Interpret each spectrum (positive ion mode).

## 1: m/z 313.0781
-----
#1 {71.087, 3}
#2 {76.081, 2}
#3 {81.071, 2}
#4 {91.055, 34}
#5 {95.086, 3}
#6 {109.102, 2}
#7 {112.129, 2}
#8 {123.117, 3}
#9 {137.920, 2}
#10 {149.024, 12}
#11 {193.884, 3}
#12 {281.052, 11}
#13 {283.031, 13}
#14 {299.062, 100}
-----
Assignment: Neutral losses: CH4O to 281.052. Small ions: 149.024 C8H5O3+, 91.055 C7H7+. No confident formula. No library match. It comes off at 15.3 min.

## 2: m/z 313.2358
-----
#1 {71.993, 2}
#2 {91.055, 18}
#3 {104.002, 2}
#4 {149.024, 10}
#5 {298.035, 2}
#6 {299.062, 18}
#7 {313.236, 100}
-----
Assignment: Reads as siloxane background ion. Confidence 0.95. It comes off at 15.3 min.

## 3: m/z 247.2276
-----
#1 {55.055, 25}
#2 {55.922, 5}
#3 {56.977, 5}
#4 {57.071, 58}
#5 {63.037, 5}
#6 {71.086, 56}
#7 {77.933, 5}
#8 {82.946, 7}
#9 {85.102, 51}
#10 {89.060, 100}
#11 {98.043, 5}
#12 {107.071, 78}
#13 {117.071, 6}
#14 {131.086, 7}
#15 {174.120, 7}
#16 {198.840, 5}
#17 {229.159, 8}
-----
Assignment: Tentatively 2-(2-decoxyethoxy)ethanol, CCCCCCCCCCOCCOCCO or a related isomer (C14H30O3, [M+H]+). Likely class: Organooxygen compounds. Confidence 0.68. It comes off at 15.4 min.
Structure candidates for C14H30O3 [M+H]+, most likely first: 2-(2-decoxyethoxy)ethanol, CCCCCCCCCCOCCOCCO (68%); other (32%)
Fragment ions: 55.055: C4H7+; 57.071: C4H9+; 71.086: C5H11+; 85.102: C6H13+; 107.071: C4H11O3+

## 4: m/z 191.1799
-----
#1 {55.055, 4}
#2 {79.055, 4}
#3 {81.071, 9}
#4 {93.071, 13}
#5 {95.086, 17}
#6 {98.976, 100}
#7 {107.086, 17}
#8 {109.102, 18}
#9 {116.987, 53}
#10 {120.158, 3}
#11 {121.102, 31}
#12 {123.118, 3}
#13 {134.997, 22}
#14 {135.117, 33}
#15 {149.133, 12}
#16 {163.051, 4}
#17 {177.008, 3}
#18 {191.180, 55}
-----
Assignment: Best ion formula, uncertain: C14H23+. It comes off at 15.6 min.

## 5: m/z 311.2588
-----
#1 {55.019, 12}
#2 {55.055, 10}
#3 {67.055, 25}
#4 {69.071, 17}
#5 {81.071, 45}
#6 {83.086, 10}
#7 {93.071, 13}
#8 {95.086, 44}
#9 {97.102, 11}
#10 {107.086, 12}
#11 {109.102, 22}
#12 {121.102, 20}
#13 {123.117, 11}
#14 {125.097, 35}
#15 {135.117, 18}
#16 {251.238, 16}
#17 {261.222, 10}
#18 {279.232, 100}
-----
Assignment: Likely the lipid FA 18:2;O methyl ester (C19H34O3, [M+H]+). Confidence 0.79. It comes off at 15.7 min.
Fragment ions: 55.019: C3H3O+; 55.055: C4H7+; 67.055: C5H7+; 69.071: C5H9+; 81.071: C6H9+; 83.086: C6H11+; 93.071: C7H9+; 95.086: C7H11+; 97.102: C7H13+; 107.086: C8H11+; 109.102: C8H13+; 121.102: C9H13+; 123.117: C9H15+; 125.097: C8H13O+; 135.117: C10H15+; 251.238: C17H31O+ (loss of C2H4O2); 261.222: C18H29O+ (loss of CH6O2); 279.232: C18H31O2+ (loss of CH4O)

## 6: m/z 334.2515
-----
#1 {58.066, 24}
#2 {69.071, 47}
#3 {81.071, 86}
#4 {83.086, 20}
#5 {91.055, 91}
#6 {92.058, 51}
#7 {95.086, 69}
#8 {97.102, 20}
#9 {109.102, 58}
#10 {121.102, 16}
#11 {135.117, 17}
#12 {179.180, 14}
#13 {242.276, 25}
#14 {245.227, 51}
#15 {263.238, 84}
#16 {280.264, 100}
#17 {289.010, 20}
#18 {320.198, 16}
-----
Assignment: Small ions: 135.117 C10H15+, 121.102 C9H13+, 109.102 C8H13+, 97.102 C7H13+, 95.086 C7H11+, 91.055 C7H7+, 83.086 C6H11+, 81.071 C6H9+. No confident formula. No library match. It comes off at 15.7 min.

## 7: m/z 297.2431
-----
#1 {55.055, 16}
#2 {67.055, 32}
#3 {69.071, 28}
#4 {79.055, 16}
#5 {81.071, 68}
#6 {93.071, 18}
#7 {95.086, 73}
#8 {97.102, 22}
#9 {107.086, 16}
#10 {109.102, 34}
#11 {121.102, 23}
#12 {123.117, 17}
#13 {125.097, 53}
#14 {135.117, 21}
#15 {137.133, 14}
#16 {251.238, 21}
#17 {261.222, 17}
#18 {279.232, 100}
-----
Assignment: Tentatively the lipid FA 18:2;O (C18H32O3, [M+H]+). Confidence 0.53. It comes off at 15.7 min.
Fragment ions: 55.055: C4H7+; 67.055: C5H7+; 69.071: C5H9+; 79.055: C6H7+; 81.071: C6H9+; 93.071: C7H9+; 95.086: C7H11+; 97.102: C7H13+; 107.086: C8H11+; 109.102: C8H13+; 121.102: C9H13+; 123.117: C9H15+; 125.097: C8H13O+; 135.117: C10H15+; 137.133: C10H17+; 251.238: C17H31O+ (loss of CH2O2); 261.222: C18H29O+ (loss of 2 H2O); 279.232: C18H31O2+ (loss of H2O)

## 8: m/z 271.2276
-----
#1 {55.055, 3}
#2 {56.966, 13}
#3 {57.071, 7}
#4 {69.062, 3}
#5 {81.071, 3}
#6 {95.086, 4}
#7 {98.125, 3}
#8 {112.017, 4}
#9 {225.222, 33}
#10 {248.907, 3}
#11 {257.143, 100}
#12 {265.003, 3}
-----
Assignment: Best ion formula, uncertain: C16H31O3+. Some main peaks are unassigned, so the spectrum may be mixed. It comes off at 15.9 min.

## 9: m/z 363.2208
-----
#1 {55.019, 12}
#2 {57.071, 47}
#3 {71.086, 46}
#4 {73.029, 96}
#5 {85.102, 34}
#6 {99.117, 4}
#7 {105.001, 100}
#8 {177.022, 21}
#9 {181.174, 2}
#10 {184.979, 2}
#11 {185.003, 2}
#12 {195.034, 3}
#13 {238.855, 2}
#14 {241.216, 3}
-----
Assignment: Best ion formula, uncertain: C18H35O5S+. Confidence 0.80. It comes off at 15.9 min.
Structure candidates for C18H34O5S [M+H]+, most likely first: CCCCCCCCCCCCOC(=O)CCS(=O)CCC(=O)O (in silico) (17%); other (83%)
Fragment ions: 55.019: C3H3O+; 57.071: C4H9+; 71.086: C5H11+; 73.029: C3H5O2+; 85.102: C6H13+; 105.001: C3H5O2S+; 177.022: C6H9O4S+

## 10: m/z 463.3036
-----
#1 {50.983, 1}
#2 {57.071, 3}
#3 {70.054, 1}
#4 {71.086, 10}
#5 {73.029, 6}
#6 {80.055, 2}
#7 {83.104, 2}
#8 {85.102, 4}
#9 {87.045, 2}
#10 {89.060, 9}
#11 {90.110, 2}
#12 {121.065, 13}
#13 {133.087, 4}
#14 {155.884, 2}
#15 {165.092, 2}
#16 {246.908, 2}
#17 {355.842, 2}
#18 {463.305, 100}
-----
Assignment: Tentatively CCCCCCCCCc1ccc(OCCOCCOCCOCCOCCO)cc1 or a related isomer (C25H44O6, [M+Na]+). Likely class: Benzene and substituted derivatives. This ion alone may not settle the call. Confidence 0.50. It comes off at 16.0 min.
Fragment ions: 57.071: C4H9+; 71.086: C5H11+; 73.029: C3H5O2+; 85.102: C6H13+; 87.045: C4H7O2+; 121.065: C8H9O+; 165.092: C10H13O2+; 463.305: precursor

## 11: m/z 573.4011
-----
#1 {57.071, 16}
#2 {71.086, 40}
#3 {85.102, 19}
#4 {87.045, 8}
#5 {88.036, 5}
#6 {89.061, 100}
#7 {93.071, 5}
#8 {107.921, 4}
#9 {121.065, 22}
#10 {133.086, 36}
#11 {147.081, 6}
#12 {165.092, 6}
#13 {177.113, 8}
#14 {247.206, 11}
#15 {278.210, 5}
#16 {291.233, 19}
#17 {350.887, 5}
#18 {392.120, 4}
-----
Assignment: Tentatively CCCCCCCCCc1ccc(OCCOCCOCCOCCOCCOCCOCCOCCO)cc1 or a related isomer (C31H56O9, [M+H]+). Likely class: Phenol ethers. Confidence 0.53. It comes off at 16.1 min.
Structure candidates for C31H56O9 [M+H]+, most likely first: CCCCCCCCCc1ccc(OCCOCCOCCOCCOCCOCCOCCOCCO)cc1 (36%); CCCCCCC(C)(C)c1ccc(OCCOCCOCCOCCOCCOCCOCCOCCO)cc1 (4%); CCCCC(CCCC)c1ccc(OCCOCCOCCOCCOCCOCCOCCOCCO)cc1 (3%); other (57%)
Fragment ions: 57.071: C4H9+; 71.086: C5H11+; 85.102: C6H13+; 87.045: C4H7O2+; 93.071: C7H9+; 121.065: C8H9O+; 147.081: C10H11O+; 165.092: C10H13O2+; 247.206: C17H27O+; 291.233: C19H31O2+

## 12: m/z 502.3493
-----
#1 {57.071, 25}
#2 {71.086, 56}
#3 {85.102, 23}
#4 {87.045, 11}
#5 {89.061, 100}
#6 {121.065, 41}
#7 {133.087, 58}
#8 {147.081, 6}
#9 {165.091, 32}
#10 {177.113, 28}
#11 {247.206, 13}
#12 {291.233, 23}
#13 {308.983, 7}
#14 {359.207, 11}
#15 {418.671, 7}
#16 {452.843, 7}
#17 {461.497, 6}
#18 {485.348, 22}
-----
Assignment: Small ions: 133.087 C6H13O3+, 121.065 C8H9O+, 89.061 C4H9O2+, 85.102 C6H13+. No confident formula. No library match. It comes off at 16.1 min.

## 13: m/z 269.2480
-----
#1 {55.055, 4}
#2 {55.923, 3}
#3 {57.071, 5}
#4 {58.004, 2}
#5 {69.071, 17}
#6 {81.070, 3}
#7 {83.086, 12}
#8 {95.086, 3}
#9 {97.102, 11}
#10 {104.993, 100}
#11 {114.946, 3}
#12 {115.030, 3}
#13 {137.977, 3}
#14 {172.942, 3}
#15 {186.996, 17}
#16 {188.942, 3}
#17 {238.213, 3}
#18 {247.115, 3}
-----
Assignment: Best ion formula, uncertain: C17H33O2+. This spectrum alone may not be enough to confirm it. Some main peaks are unassigned, so the spectrum may be mixed. It comes off at 16.1 min.

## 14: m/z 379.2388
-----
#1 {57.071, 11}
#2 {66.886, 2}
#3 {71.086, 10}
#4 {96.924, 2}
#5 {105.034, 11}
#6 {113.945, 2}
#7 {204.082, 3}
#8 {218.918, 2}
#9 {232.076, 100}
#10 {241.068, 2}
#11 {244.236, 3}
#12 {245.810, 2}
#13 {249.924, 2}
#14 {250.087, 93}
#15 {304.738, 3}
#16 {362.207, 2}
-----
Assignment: Best structure, with high confidence: Octocrylene, CCCCC(CC)COC(=O)C(C#N)=C(c1ccccc1)c1ccccc1 (C24H27NO2, [M+NH4]+). Likely class: Benzene and substituted derivatives. Confidence 0.95. It comes off at 16.2 min.
Structure candidates for C24H27NO2 [M+NH4]+, most likely first: Octocrylene, CCCCC(CC)COC(=O)C(C#N)=C(c1ccccc1)c1ccccc1 (95%); other (5%)
Fragment ions: 57.071: C4H9+; 71.086: C5H11+; 105.034: C7H5O+; 250.087: C16H12NO2+

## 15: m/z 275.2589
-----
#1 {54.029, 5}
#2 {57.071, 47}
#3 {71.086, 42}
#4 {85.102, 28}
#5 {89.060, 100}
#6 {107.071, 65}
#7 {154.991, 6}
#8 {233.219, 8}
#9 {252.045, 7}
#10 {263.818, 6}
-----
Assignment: [M+H]+ of C16H34O3; probably 2-(2-dodecoxyethoxy)ethanol, CCCCCCCCCCCCOCCOCCO or a near isomer. Confidence 0.76. It comes off at 16.3 min.
Structure candidates for C16H34O3 [M+H]+, most likely first: 2-(2-dodecoxyethoxy)ethanol, CCCCCCCCCCCCOCCOCCO (76%); other (24%)
Fragment ions: 57.071: C4H9+; 71.086: C5H11+; 85.102: C6H13+; 107.071: C4H11O3+

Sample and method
Organism or sample type: Yokenella regensburgei
Acquired on: Q Exactive
Preparation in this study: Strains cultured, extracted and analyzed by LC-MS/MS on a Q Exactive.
Strain: BAC068
Data set: Tiny Earth JGI strains Batch 1
